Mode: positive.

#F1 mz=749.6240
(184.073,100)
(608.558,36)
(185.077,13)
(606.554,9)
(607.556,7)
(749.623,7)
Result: Probably PE O-37:0, C42H86NO7P, as [M+H]+. The selected precursor is its M+1 isotope peak. Estimated probability 0.80.

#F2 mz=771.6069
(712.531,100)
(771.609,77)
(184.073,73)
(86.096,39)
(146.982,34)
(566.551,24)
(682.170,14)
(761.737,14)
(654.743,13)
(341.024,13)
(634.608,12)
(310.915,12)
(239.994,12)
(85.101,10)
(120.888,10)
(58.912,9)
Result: Losses from the precursor: C3H9N to 712.531.

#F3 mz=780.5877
(389.304,100) [C25H41O3+]
(392.290,29) [C20H43NO4P+]
(199.095,10) [C10H15O4+]
(736.686,9)
(737.964,9)
(288.008,8)
(79.055,7)
(72.884,7)
(65.961,7)
Result: Best ion formula, uncertain: C45H83NO7P+. Class: Glycerophospholipids. Estimated probability 0.90.

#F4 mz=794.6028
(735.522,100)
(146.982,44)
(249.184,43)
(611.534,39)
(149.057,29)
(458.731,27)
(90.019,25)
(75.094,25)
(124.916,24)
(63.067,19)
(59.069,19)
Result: Best ion formula, uncertain: C44H86NNaO7P+.

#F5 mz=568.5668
(550.553,100) [C36H72NO2+]
(284.294,31) [C18H38NO+]
(193.188,12)
(205.222,11)
(328.675,11)
(326.062,10)
(511.677,9)
(102.937,8)
(69.092,8)
Result: Tentatively the lipid Cer 36:0;O2 (C36H73NO3, [M+H]+). Estimated probability 0.56.

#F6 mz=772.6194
(184.073,100) [C5H15NO4P+]
(772.618,6) [precursor]
Result: Ion C44H87NO7P+, likely [M+H]+ of C44H86NO7P; structure open. Class: Glycerophospholipids. Estimated probability 0.87.

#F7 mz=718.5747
(577.551,100) [C38H73O3+]
(184.073,57) [C5H15NO4P+]
(71.085,40) [C5H11+]
(391.879,30)
(421.072,27)
(85.101,25) [C6H13+]
(275.197,25)
(669.132,25)
(306.703,24)
(331.822,23)
(239.738,22)
(146.883,22)
Result: Best ion formula, uncertain: C40H81NO7P+. Class: Glycerophospholipids. Estimated probability 0.78.

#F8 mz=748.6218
(184.073,100) [C5H15NO4P+]
(748.619,6) [precursor]
Result: Probably PC O-34:0, C42H86NO7P, as [M+H]+. Estimated probability 0.84.

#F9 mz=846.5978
(184.073,100) [C5H15NO4P+]
(748.616,19)
(438.877,4)
(173.098,4)
(383.998,4)
Result: Best ion formula, uncertain: C49H85NO8P+. Estimated probability 0.59.

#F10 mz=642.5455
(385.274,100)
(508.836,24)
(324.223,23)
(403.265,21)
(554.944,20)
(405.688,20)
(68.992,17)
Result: Best ion formula, uncertain: C41H72NO4+. Much of the strong signal is not assigned to this ion.

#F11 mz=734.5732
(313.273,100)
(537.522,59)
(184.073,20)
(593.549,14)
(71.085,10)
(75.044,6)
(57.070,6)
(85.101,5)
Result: Candidate ion formulas, none certain: C47H76NO5+ (score 0.25, explains 97%).

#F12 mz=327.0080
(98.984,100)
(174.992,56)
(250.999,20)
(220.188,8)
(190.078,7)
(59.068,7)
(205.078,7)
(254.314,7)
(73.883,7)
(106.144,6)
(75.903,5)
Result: Best ion formula, uncertain: C9H19Cl3O4P+.

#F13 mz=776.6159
(184.073,100) [C5H15NO4P+]
(776.612,6) [precursor]
Result: Ion C43H87NO8P+, likely [M+H]+ of C43H86NO8P; structure open. Estimated probability 0.83.

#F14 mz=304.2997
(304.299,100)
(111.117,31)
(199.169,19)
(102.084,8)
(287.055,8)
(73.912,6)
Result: Best ion formula, uncertain: C21H38N+.

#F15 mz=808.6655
(262.252,100) [C18H32N+]
(628.595,43)
(790.653,26) [C48H88NO7+]
(610.591,20) [C42H76NO+]
(280.261,18)
(409.050,18)
(250.252,16) [C17H32N+]
(339.883,16)
(208.060,16) [C10H10NO4+]
(70.879,14)
(158.009,14) [C5H4NO5+]
(83.892,13)
Result: Tentatively the lipid HexCer 42:3;O2 (C48H89NO8, [M+H]+). Estimated probability 0.64.

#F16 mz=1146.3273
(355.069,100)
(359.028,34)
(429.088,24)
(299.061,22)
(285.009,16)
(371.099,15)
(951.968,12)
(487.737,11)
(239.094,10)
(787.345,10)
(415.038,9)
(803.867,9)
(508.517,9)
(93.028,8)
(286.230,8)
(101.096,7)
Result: Reads as siloxane background ion. Estimated probability 0.95.

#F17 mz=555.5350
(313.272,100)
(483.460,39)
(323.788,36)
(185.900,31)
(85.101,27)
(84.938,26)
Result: Best ion formula, uncertain: C35H71O4+. Much of the strong signal is not assigned to this ion.

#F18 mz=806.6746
(184.073,100) [C5H15NO4P+]
(748.617,23) [C42H87NO7P+]
(398.012,8)
(318.352,7)
(157.837,6)
(92.093,5)
Result: Probably SM 39:1;O3, C44H89N2O7P, as [M+NH4]+. Estimated probability 0.72.

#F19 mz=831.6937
(184.073,100) [C5H15NO4P+]
(618.052,5)
(447.943,5)
(219.750,5)
(196.905,5)
(83.031,5)
(465.240,5)
(581.513,5)
(381.919,4)
(80.930,4)
Result: Ion C47H96N2O7P+, likely [M+H]+ of C47H95N2O7P; structure open. Estimated probability 0.80.

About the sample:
Source: Homo sapiens
Acquired on: Thermo Q Exactive Orbitrap
Extract: butanol-methanol 1:1
Material: prostate cancer cells
Genotype: THEM6 overexpression
Strain: CWR22res
Sample: condition: CWR22res_T6_OE; chromatography: Reversed phase; Acquity CSH C18 (100 x 2.1mm, 1.7um)
Dataset: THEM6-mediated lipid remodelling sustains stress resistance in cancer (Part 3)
